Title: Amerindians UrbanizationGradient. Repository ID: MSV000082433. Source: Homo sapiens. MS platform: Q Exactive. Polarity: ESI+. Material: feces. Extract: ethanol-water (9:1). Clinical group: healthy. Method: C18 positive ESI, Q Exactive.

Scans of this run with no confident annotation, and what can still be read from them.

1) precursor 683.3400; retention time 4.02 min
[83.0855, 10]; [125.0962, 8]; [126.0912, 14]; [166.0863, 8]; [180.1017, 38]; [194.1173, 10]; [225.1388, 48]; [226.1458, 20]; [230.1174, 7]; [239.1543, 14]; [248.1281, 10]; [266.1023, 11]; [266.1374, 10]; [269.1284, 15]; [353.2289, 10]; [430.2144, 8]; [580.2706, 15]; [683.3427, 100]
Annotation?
Fragments with one fitting formula: 83.0855 C6H11+. Ranked ion formulas (unconfirmed): C33H51N2O13+ 0.13.

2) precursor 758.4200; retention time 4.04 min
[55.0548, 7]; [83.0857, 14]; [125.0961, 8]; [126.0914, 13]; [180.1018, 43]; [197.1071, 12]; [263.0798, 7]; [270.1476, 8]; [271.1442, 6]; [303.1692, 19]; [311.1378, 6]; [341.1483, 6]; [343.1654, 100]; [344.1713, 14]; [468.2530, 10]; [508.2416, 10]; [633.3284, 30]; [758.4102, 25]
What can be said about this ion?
Fragments with one fitting formula: 83.0857 C6H11+, 55.0548 C4H7+.

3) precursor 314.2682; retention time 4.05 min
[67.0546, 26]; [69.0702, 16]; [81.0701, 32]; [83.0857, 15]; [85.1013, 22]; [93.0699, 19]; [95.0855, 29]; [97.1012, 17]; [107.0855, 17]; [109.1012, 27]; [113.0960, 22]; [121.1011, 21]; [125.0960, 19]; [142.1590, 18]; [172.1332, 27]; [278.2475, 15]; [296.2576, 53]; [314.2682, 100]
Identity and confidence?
Mass differences fit H2O to 296.2576, 2 H2O to 278.2475. Composition C18H36NO3+; not identified further. This scan alone may not settle the call.

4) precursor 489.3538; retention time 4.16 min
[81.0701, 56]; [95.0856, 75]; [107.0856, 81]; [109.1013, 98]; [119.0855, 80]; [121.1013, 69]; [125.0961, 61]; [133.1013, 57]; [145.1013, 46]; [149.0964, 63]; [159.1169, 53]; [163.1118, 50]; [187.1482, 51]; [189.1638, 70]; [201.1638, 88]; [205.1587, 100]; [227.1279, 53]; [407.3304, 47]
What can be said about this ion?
Best ion formula, uncertain: C30H49O5+. Class: Prenol lipids.
Possible structures for C30H48O5 [M+H]+ (probability): Asiatic Acid, CC1CCC2(C(=O)O)CCC3(C)C(=CCC4C5(C)CC(O)C(O)C(C)(CO)C5CCC43C)C2C1C: 0.26; euscaphic acid, CC1CCC2(C(=O)O)CCC3(C)C(=CCC4C5(C)CC(O)C(O)C(C)(C)C5CCC43C)C2C1(C)O: 0.04; something else: 0.70

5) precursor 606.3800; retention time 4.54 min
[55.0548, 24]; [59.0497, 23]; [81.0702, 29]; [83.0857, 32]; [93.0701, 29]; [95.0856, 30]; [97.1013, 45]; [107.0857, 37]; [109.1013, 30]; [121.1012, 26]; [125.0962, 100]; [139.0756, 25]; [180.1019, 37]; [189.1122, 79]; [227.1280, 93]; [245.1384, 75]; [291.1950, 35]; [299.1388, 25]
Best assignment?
Fragments with one fitting formula: 107.0857 C8H11+, 97.1013 C7H13+, 83.0857 C6H11+. Ranked ion formulas (unconfirmed): C37H52NO6+ 0.17.

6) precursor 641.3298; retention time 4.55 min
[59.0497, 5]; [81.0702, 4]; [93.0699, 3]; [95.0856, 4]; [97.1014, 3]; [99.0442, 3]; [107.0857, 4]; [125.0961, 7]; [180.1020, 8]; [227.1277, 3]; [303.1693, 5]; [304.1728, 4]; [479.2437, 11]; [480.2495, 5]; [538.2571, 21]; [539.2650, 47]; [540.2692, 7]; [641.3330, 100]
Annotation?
Fragments with one fitting formula: 107.0857 C8H11+, 81.0702 C6H9+, 59.0497 C3H7O+.

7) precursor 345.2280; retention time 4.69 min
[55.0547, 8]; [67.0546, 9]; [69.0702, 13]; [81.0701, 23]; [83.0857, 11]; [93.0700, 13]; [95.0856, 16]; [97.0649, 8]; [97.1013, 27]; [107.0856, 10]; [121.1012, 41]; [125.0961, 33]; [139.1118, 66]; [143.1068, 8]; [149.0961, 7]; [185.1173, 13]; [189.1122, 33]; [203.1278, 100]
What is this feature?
Best ion formula, uncertain: C18H33O6+. This ion alone may not settle the call.

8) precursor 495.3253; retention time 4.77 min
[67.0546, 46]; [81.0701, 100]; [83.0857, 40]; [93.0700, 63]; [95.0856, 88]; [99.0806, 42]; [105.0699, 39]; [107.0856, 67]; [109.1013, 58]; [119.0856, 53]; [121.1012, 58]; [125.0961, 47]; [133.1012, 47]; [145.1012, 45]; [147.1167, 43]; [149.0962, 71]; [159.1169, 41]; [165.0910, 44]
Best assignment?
Fragments with one fitting formula: 107.0856 C8H11+, 95.0856 C7H11+, 81.0701 C6H9+. Ranked ion formulas (unconfirmed): C35H43O2+ 0.28; C27H47N2O4S+ 0.20.

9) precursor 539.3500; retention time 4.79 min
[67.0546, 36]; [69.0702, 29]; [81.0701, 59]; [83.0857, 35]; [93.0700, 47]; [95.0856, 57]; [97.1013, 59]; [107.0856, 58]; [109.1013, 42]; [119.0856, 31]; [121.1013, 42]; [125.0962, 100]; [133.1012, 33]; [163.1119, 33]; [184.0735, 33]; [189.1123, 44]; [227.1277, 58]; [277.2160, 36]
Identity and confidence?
Fragments with one fitting formula: 107.0856 C8H11+, 97.1013 C7H13+, 81.0701 C6H9+. Ranked ion formulas (unconfirmed): C29H51N2O5S+ 0.22.

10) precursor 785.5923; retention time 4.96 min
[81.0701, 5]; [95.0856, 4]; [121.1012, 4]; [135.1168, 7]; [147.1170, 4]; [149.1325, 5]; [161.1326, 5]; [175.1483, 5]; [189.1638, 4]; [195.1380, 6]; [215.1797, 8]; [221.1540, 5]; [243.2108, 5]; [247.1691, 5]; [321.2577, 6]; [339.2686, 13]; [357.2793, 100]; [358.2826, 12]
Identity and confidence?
Composition C48H81O8+; not identified further. This scan alone may not settle the call.
Possible structures for C24H40O4 [2M+H]+ (probability): Deoxycholic acid, CC(CCC(=O)O)C1CCC2C3CCC4CC(O)CCC4(C)C3CC(O)C12C: 0.30; ChenoDeoxyCholic acid, CC(CCC(=O)O)C1CCC2C3C(O)CC4CC(O)CCC4(C)C3CCC12C: 0.12; Hyodeoxycholic acid, CC(CCC(=O)O)C1CCC2C3CC(O)C4CC(O)CCC4(C)C3CCC12C: 0.05; CC(CCC(=O)O)C1CCC2C3CCC4CC(O)CCC4(C)C3C(O)CC12C: 0.04; 1beta,3alpha-Dihydroxy-5beta-cholan-24-oic Acid, CC(CCC(=O)O)C1CCC2C3CCC4CC(O)CC(O)C4(C)C3CCC12C: 0.03; something else: 0.46

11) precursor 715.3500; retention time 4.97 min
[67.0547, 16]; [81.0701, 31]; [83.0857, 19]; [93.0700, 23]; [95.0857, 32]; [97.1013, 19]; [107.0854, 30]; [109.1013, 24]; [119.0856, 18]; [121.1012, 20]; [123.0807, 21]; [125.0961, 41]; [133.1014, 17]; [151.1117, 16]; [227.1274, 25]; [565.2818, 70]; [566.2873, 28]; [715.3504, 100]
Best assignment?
Fragments with one fitting formula: 107.0854 C8H11+, 95.0857 C7H11+, 81.0701 C6H9+. Ranked ion formulas (unconfirmed): C35H55O15+ 0.20.

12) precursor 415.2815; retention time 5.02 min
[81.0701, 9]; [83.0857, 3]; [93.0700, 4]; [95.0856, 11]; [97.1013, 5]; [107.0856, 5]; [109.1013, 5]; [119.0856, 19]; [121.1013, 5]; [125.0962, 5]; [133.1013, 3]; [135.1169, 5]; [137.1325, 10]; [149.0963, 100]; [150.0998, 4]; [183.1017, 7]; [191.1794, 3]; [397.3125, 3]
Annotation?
[M+Na]+ of C24H40O4; probably ChenoDeoxyCholic acid, CC(CCC(=O)O)C1CCC2C3C(O)CC4CC(O)CCC4(C)C3CCC12C or a near isomer. This scan alone may not settle the call.
Possible structures for C24H40O4 [M+Na]+ (probability): Deoxycholic acid, CC(CCC(=O)O)C1CCC2C3CCC4CC(O)CCC4(C)C3CC(O)C12C: 0.27; CC(CCC(=O)O)C1CCC2C3CCC4CC(O)CCC4(C)C3C(O)CC12C: 0.06; ChenoDeoxyCholic acid, CC(CCC(=O)O)C1CCC2C3C(O)CC4CC(O)CCC4(C)C3CCC12C: 0.05; something else: 0.62

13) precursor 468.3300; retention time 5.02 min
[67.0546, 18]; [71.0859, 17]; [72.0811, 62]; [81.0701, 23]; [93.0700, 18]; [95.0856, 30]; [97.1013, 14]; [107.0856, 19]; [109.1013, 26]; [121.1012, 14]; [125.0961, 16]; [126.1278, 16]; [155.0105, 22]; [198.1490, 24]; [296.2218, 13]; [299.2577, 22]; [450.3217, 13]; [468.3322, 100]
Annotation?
Mass differences fit H2O to 450.3217. Best ion formula, uncertain: C26H46NO6+.

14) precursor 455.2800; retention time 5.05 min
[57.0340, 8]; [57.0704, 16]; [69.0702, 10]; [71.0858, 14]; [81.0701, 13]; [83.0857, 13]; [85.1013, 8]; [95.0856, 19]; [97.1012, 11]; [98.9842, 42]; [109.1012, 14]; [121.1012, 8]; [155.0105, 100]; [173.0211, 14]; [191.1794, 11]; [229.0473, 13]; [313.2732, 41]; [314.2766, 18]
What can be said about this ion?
Tentatively the lipid LPG O-15:1 (C21H43O8P, [M+H]+).

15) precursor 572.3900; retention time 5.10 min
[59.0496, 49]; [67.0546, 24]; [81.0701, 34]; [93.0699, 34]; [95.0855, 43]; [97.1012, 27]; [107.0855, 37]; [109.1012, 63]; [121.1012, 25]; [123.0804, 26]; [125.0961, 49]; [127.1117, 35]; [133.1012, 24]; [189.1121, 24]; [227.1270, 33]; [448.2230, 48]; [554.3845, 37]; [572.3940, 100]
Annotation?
Fragments with one fitting formula: 109.1012 C8H13+, 95.0855 C7H11+, 59.0496 C3H7O+. Ranked ion formulas (unconfirmed): C34H54NO6+ 0.12; C29H54N3O8+ 0.08.

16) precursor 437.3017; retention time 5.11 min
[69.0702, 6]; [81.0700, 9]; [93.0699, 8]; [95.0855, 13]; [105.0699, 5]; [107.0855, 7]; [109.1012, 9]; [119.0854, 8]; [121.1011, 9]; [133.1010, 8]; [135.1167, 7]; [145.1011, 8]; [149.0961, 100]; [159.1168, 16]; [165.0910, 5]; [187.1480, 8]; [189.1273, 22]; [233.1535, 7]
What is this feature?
C27H42NaO3+; most likely C27H42O3 as [M+Na]+. No structure assigned.

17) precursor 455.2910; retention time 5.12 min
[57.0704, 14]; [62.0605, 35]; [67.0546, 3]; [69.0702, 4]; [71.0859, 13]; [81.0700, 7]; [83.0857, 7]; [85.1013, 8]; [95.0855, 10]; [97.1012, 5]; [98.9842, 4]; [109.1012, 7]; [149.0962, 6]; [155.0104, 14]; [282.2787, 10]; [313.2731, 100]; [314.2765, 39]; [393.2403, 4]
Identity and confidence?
Fragments with one fitting formula: 71.0859 C5H11+, 62.0605 C2H8NO+, 57.0704 C4H9+.

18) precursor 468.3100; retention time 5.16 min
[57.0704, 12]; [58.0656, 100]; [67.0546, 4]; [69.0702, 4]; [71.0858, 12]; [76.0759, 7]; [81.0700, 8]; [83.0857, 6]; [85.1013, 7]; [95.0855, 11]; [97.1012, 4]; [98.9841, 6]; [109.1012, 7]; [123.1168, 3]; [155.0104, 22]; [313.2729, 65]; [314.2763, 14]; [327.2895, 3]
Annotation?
Best ion formula, uncertain: C22H47NO7P+. Class: Glycerophospholipids. This scan alone may not settle the call.

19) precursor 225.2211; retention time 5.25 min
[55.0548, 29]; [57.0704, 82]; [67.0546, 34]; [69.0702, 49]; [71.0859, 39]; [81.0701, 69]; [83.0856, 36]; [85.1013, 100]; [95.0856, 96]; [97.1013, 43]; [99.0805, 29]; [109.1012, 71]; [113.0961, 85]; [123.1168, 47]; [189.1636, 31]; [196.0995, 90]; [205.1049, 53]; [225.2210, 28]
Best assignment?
C15H29O+; most likely C15H28O as [M+H]+. No structure assigned.

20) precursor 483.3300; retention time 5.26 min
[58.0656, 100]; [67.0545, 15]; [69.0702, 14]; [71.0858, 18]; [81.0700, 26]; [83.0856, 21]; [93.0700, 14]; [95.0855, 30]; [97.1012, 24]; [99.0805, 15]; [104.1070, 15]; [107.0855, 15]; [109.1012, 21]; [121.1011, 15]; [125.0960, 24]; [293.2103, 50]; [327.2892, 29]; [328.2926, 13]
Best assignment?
Fragments with one fitting formula: 95.0855 C7H11+, 81.0700 C6H9+, 58.0656 C3H8N+.

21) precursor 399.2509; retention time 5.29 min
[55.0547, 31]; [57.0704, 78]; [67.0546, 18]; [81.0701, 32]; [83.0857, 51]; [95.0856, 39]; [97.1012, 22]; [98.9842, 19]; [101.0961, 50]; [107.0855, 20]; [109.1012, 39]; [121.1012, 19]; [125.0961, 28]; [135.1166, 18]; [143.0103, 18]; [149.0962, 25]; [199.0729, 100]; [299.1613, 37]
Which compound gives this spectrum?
Tentatively Tri(butoxyethyl)phosphate, CCCCOCCOP(=O)(OCCOCCCC)OCCOCCCC (C18H39O7P, [M+H]+).
Possible structures for C18H39O7P [M+H]+ (probability): Tri(butoxyethyl)phosphate, CCCCOCCOP(=O)(OCCOCCCC)OCCOCCCC: 0.67; tris[2-(2-methylpropoxy)ethyl] phosphate, CC(C)COCCOP(=O)(OCCOCC(C)C)OCCOCC(C)C: 0.03; tris(2-butan-2-yloxyethyl) phosphate, CCC(C)OCCOP(=O)(OCCOC(C)CC)OCCOC(C)CC: 0.03; something else: 0.27

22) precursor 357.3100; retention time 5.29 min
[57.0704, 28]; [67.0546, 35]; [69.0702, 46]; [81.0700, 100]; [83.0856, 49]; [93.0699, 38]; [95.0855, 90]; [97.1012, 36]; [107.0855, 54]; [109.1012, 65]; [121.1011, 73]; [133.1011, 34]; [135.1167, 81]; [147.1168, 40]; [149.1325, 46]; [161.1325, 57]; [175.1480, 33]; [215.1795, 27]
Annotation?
Fragments with one fitting formula: 135.1167 C10H15+, 95.0855 C7H11+, 81.0700 C6H9+. Ranked ion formulas (unconfirmed): C20H41N2O3+ 0.90. If right, neutral C20H40N2O3, [M+H]+.

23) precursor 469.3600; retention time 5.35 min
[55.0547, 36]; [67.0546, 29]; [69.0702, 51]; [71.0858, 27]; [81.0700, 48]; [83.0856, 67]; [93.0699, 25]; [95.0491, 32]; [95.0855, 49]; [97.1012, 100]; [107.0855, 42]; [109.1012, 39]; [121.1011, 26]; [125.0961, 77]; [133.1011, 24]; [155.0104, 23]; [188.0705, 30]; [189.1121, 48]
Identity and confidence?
Fragments with one fitting formula: 97.1012 C7H13+, 83.0856 C6H11+, 69.0702 C5H9+. Ranked ion formulas (unconfirmed): C26H49N2O5+ 0.10.

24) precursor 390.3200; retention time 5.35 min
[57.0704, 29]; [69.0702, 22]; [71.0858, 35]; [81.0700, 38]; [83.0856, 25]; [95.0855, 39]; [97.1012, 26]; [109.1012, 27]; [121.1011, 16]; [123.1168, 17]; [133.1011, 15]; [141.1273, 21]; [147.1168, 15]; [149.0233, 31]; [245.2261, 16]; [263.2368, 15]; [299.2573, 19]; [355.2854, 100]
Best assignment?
Mass differences fit H2O + NH3 to 355.2854, C3H9NO2 to 299.2573. Tentatively the lipid MG 18:1;O (C21H40O5, [M+NH4]+).

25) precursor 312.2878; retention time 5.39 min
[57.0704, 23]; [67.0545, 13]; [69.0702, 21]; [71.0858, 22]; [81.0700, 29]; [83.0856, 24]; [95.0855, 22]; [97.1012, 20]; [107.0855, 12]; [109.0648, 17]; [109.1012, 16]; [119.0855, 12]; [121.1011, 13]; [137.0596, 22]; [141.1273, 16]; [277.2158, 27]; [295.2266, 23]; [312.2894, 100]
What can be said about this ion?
Best ion formula, uncertain: C19H38NO2+.
